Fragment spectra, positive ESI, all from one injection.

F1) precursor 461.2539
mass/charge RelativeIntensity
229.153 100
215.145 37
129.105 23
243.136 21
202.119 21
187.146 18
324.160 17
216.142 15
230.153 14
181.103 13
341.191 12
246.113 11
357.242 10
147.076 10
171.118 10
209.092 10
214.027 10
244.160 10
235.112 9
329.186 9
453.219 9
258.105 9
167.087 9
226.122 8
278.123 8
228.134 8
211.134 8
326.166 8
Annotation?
Small ions: 171.118 C13H15+, 147.076 C5H11N2O3+. Elutes at 156 s.

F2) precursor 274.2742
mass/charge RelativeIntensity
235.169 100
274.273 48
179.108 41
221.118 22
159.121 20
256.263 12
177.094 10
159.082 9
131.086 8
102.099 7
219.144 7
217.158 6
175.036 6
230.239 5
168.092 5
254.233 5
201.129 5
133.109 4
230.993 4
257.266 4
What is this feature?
Tentative composition C16H36NO2+. Some main peaks are unassigned, so the spectrum may be mixed. Elutes at 372 s.

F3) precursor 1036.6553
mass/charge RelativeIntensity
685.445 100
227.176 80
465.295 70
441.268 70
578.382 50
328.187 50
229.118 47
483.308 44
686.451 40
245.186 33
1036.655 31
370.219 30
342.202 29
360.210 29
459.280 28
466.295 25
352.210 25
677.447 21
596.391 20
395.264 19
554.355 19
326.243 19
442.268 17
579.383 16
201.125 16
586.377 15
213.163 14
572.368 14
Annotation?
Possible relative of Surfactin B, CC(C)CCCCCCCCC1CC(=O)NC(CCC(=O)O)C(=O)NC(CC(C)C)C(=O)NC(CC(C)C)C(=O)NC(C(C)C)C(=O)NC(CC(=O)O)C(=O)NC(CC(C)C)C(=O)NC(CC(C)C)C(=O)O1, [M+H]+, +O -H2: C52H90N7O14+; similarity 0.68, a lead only. Elutes at 429 s.

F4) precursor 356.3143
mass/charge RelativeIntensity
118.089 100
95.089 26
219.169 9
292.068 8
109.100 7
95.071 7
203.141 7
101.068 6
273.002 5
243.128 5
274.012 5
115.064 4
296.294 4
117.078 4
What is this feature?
Composition C21H42NO3+; not identified further. Some main peaks are unassigned, so the spectrum may be mixed. Elutes at 447 s.

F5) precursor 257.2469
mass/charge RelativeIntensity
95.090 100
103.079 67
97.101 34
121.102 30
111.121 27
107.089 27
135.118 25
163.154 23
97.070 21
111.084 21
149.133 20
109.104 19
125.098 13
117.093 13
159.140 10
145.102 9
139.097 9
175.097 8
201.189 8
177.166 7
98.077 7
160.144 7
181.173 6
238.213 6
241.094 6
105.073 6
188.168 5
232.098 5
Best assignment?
Composition C16H33O2+; not identified further. Some main peaks are unassigned, so the spectrum may be mixed. Elutes at 461 s.

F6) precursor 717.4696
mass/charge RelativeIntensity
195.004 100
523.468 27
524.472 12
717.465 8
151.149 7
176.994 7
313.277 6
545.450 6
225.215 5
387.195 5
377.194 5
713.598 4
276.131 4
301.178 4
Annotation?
Tentative composition C36H71NaO10P+. Elutes at 570 s.
Peaks: 717.465 C36H71NaO10P+ (precursor); 313.277 C19H37O3+; 151.149 C11H19+

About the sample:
Organism: Bacillus subtilis
MS platform: maXis
Strain: EA-CB0015
Genotype: morphotype ML
Study: Morphotypes of Bacillus subtilis EA-CB0015
